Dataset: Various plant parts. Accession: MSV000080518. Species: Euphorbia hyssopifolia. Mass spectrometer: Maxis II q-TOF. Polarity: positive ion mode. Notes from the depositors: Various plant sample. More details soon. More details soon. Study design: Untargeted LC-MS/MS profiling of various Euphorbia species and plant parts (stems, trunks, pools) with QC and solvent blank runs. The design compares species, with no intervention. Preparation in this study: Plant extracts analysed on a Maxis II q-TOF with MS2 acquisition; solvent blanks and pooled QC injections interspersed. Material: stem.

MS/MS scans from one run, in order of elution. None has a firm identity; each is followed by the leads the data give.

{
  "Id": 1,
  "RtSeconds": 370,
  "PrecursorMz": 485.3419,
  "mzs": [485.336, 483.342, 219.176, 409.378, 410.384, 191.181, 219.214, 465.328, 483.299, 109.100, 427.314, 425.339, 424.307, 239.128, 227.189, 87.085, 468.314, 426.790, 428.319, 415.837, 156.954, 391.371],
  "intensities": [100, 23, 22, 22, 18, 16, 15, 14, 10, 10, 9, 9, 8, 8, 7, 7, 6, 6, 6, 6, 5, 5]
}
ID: Best ion formula, uncertain: C29H45N2O4+.

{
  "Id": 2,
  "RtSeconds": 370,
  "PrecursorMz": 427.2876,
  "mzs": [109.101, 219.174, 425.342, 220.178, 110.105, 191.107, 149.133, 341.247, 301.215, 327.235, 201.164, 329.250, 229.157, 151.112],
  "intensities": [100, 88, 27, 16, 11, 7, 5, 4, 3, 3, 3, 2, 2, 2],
  "annotation": ["C8H13+", "C15H23O+", "", "", "", "C12H15O2+", "", "C23H33O2+", "", "", "", "", "", ""]
}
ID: Best ion formula, uncertain: C27H39O4+.

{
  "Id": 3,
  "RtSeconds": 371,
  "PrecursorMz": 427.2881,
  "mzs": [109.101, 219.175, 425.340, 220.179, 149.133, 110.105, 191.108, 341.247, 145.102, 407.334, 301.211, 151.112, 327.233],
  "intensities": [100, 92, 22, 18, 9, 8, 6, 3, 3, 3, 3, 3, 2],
  "annotation": ["C8H13+", "C15H23O+", "", "", "", "", "C12H15O2+", "", "", "", "", "", ""]
}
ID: Best ion formula, uncertain: C27H39O4+.

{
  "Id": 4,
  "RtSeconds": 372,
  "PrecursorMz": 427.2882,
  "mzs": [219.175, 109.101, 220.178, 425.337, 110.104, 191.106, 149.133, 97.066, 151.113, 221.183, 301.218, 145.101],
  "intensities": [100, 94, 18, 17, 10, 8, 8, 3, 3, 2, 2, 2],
  "annotation": ["C15H23O+", "C8H13+", "", "", "", "", "", "", "", "", "", ""]
}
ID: Best ion formula, uncertain: C27H39O4+.

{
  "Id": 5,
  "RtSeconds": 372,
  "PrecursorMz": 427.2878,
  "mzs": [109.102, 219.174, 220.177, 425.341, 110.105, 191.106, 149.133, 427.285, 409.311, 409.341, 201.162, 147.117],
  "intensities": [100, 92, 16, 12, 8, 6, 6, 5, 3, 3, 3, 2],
  "annotation": ["C8H13+", "C15H23O+", "", "", "", "", "", "precursor", "", "", "", ""]
}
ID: Best ion formula, uncertain: C27H39O4+.

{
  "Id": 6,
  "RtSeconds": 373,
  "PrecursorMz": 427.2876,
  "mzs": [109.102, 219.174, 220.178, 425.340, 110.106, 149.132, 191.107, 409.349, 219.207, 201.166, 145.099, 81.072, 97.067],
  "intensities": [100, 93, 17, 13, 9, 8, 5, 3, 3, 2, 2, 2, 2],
  "annotation": ["C8H13+", "C15H23O+", "", "", "", "", "C12H15O2+", "", "", "", "", "", ""]
}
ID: Best ion formula, uncertain: C27H39O4+.

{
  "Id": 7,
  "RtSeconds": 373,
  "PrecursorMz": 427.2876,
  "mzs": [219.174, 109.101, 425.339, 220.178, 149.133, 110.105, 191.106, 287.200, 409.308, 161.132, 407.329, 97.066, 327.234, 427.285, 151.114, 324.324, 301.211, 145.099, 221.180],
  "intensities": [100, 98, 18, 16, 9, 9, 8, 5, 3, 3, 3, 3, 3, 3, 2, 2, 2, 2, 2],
  "annotation": ["C15H23O+", "C8H13+", "", "", "", "", "", "C19H27O2+", "", "", "", "", "", "precursor", "", "", "", "", ""]
}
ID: Best ion formula, uncertain: C27H39O4+.

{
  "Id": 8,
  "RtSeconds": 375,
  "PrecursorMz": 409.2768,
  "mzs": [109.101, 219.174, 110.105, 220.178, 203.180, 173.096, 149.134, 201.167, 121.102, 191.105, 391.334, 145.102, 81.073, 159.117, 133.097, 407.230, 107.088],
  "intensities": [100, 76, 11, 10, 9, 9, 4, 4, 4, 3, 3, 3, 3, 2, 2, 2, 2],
  "annotation": ["C8H13+", "C15H23O+", "", "", "C15H23+", "C12H13O+", "", "", "", "", "", "", "", "", "", "", ""]
}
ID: Best ion formula, uncertain: C27H37O3+.

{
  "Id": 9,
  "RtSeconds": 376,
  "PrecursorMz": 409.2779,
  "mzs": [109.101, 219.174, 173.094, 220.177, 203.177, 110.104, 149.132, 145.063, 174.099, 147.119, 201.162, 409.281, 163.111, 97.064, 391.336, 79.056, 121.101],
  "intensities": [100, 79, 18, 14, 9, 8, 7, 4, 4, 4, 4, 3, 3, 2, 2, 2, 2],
  "annotation": ["C8H13+", "C15H23O+", "", "", "", "", "", "", "", "", "", "", "", "", "", "", ""]
}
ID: The ion is C27H37O3+. This scan alone may not settle the call.

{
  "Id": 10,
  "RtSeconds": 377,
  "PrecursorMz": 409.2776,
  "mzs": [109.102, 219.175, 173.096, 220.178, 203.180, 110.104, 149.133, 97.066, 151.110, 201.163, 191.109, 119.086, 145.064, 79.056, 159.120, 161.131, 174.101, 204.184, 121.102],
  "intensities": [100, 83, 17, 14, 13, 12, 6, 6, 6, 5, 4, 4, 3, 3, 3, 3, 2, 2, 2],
  "annotation": ["C8H13+", "C15H23O+", "C12H13O+", "", "C15H23+", "", "", "C6H9O+", "", "", "", "C9H11+", "", "", "", "", "", "", ""]
}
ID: Best ion formula, uncertain: C27H37O3+.

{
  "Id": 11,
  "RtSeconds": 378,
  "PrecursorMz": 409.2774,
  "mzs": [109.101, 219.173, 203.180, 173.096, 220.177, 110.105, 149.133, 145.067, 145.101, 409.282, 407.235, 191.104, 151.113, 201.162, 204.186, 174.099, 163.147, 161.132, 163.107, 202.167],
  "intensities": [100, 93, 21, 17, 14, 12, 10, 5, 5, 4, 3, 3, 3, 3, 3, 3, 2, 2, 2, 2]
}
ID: By mass alone: 109.101 C8H13+. Formula: undetermined. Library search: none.

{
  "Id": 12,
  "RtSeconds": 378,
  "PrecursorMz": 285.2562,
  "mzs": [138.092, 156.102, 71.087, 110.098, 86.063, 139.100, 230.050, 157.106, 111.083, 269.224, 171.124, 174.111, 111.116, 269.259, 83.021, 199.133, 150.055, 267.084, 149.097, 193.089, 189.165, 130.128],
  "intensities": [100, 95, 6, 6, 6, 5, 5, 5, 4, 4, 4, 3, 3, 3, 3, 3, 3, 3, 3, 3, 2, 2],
  "annotation": ["C8H12NO+", "C8H14NO2+", "", "", "", "", "", "", "", "", "", "", "", "", "", "", "", "", "", "", "", ""]
}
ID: C16H33N2O2+; most likely C16H29NO2 as [M+NH4]+. No structure assigned. This scan alone may not settle the call.

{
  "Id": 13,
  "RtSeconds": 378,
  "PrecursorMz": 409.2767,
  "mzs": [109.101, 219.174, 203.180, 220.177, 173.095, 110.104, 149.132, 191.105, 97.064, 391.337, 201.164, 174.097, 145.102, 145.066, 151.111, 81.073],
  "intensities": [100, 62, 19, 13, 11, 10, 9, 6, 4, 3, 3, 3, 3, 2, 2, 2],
  "annotation": ["C8H13+", "C15H23O+", "C15H23+", "", "", "", "", "", "", "", "", "", "", "", "", ""]
}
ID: Best ion formula, uncertain: C27H37O3+.

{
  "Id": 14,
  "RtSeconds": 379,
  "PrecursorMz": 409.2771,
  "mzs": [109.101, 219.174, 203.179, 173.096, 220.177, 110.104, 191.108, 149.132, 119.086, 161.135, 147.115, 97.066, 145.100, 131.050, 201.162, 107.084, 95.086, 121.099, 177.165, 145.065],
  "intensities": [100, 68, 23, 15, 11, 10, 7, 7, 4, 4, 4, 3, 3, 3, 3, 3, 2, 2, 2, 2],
  "annotation": ["C8H13+", "C15H23O+", "C15H23+", "C12H13O+", "", "", "", "", "C9H11+", "", "", "", "", "", "", "", "", "", "", ""]
}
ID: Best ion formula, uncertain: C27H37O3+.

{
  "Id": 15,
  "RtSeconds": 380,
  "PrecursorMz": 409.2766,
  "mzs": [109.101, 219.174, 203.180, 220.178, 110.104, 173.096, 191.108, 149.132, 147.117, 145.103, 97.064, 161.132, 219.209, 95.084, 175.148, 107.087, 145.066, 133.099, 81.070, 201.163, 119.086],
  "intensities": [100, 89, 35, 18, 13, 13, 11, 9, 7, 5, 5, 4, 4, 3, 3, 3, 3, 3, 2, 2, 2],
  "annotation": ["C8H13+", "C15H23O+", "C15H23+", "", "", "C12H13O+", "", "", "", "", "C6H9O+", "", "", "", "", "", "", "", "", "", ""]
}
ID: Best ion formula, uncertain: C27H37O3+.
